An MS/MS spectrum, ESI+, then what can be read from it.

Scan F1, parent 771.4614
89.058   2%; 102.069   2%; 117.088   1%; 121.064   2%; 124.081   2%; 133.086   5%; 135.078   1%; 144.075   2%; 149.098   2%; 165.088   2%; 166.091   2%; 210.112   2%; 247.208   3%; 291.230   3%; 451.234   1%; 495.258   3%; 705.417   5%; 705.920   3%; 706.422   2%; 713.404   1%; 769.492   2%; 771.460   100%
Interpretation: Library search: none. Formula: undetermined. Small ions: 133.086 C6H13O3+. Often a marker: 133.086 (polyethylene glycol unit); isomers are possible. Retention time: 7.0 min.

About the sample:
Listed for the study as a whole: Staphylococcus aureus, Staphylococcus haemolyticus, Acinetobacter pittii, Pantoea conspicua
Mass spectrometer: maXis
Preparation in this study: 50% MeOH extraction of bacterial isolates; C18 reversed-phase UHPLC, Bruker maXis Impact QTOF, positive mode LC-MS/MS, 5 uL injection.
Run details: material: bacterial isolate extract; extract: 50% methanol; method: C18 reversed phase, positive mode, maXis Impact
Data set: Metabolome vs Metagenome Project
